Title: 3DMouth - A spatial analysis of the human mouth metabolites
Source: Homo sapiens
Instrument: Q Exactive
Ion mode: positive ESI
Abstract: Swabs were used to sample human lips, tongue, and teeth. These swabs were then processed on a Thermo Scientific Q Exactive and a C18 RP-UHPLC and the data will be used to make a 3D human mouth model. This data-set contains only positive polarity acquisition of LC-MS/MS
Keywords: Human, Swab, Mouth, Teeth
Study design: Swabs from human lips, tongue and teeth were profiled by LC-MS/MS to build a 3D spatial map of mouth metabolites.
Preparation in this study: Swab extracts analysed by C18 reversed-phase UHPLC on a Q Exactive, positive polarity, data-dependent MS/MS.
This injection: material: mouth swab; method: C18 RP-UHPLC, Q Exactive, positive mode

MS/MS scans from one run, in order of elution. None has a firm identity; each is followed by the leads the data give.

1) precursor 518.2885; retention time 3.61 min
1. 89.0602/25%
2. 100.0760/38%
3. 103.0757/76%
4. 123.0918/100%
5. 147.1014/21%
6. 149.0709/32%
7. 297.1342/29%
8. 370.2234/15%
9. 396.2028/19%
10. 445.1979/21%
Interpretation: Small ions: 123.0918 C7H11N2+, 103.0757 C5H11O2+, 100.0760 C5H10NO+, 89.0602 C4H9O2+. No formula scored well. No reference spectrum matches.

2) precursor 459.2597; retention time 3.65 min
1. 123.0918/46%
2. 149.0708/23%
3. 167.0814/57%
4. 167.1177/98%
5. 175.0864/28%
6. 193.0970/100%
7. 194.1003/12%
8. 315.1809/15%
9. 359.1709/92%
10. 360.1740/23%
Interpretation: Small ions: 123.0918 C7H11N2+. Ranked ion formulas (unconfirmed): C24H35N4O5+ 0.28. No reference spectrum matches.

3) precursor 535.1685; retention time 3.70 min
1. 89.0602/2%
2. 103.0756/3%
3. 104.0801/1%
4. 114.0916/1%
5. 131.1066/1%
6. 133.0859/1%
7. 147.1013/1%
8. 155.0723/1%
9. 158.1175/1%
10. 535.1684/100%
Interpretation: Small ions: 114.0916 C6H12NO+, 103.0756 C5H11O2+, 89.0602 C4H9O2+. No formula scored well. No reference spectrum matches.

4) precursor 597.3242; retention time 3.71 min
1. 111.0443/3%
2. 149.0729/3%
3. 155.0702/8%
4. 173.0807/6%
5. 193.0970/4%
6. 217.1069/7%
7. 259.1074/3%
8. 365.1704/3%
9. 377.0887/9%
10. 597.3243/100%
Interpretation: Ion formula probably C26H54KO12+. Another ion of the same compound would help confirm this.

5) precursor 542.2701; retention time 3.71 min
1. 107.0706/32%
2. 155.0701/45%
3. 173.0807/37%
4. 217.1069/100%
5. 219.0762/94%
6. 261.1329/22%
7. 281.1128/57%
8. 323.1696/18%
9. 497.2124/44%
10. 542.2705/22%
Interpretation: Neutral losses: C2H7N to 497.2124. Small ions: 107.0706 C4H11O3+. No formula scored well. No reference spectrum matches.

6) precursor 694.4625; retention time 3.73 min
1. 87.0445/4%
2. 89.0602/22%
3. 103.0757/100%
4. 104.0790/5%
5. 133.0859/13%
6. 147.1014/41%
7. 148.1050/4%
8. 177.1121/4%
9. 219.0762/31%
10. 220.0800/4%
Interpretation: Small ions: 103.0757 C5H11O2+, 89.0602 C4H9O2+. No formula scored well. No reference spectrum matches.

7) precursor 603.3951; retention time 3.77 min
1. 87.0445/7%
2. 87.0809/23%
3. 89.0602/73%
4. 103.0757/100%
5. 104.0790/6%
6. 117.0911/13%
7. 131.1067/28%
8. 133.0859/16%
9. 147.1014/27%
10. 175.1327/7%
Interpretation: Ion formula probably C28H59O13+. Likely class: Organooxygen compounds. Estimated probability 0.79.
Fragment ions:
  87.0445 = C4H7O2+
  87.0809 = C5H11O+
  89.0602 = C4H9O2+
  103.0757 = C5H11O2+
  117.0911 = C6H13O2+
  131.1067 = C7H15O2+
  133.0859 = C6H13O3+
  147.1014 = C7H15O3+
  175.1327 = C9H19O3+

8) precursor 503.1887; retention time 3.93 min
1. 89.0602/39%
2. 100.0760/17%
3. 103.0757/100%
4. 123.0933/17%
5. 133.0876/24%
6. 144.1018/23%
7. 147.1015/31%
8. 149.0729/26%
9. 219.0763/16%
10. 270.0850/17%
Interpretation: Likely formula C21H36O11 ([M+K]+, ion C21H36KO11+). Another ion of the same compound would help confirm this. Estimated probability 0.84.
Fragment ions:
  89.0602 = C4H9O2+
  103.0757 = C5H11O2+
  147.1015 = C7H15O3+
  149.0729 = C8H14K+

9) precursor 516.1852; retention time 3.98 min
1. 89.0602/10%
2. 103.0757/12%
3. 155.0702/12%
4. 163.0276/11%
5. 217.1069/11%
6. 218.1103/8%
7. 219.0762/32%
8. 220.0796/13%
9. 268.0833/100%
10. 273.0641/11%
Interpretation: Small ions: 103.0757 C5H11O2+, 89.0602 C4H9O2+. No formula scored well. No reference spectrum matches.

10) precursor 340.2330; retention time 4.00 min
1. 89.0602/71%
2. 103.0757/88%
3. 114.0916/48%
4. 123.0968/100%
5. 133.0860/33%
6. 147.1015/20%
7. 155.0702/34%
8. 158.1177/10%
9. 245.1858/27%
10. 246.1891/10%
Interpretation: Composition C15H34NO7+; not identified further. Estimated probability 0.96.
Fragment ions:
  89.0602 = C4H9O2+
  103.0757 = C5H11O2+
  133.0860 = C6H13O3+
  147.1015 = C7H15O3+
  158.1177 = C8H16NO2+

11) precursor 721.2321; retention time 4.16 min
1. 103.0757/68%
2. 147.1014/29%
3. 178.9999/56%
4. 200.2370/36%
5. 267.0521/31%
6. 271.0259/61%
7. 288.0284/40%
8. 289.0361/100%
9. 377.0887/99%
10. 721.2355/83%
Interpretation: Small ions: 103.0757 C5H11O2+. No formula scored well. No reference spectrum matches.

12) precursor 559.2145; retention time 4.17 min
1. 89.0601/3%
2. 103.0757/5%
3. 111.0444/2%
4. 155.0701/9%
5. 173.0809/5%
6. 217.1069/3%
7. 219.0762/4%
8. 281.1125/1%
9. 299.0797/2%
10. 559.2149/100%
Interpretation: Likely formula C24H40O12 ([M+K]+, ion C24H40KO12+). Another ion of the same compound would help confirm this. Estimated probability 0.76.
Fragment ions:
  89.0601 = C4H9O2+
  103.0757 = C5H11O2+
  111.0444 = C6H7O2+
  217.1069 = C10H17O5+
  559.2149 = precursor

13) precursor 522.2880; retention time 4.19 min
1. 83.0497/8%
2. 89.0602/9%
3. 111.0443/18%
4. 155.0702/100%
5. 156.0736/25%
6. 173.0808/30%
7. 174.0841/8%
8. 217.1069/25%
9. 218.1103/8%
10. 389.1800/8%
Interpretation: Small ions: 111.0443 C6H7O2+, 89.0602 C4H9O2+, 83.0497 C5H7O+. No formula scored well. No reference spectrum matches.

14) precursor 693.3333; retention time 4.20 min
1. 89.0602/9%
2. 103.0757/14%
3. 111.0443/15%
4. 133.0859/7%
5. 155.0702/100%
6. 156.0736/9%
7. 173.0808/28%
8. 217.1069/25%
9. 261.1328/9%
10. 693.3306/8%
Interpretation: Likely formula C32H52O16 ([M+H]+, ion C32H53O16+). Estimated probability 0.75.
Fragment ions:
  89.0602 = C4H9O2+
  103.0757 = C5H11O2+
  111.0443 = C6H7O2+
  133.0859 = C6H13O3+
  217.1069 = C10H17O5+
  261.1328 = C12H21O6+
  693.3306 = precursor

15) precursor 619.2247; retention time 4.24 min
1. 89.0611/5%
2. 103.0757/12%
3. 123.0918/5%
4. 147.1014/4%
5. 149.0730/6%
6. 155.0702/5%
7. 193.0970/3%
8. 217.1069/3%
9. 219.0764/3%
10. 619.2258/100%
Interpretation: Small ions: 123.0918 C7H11N2+, 103.0757 C5H11O2+. No formula scored well. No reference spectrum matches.
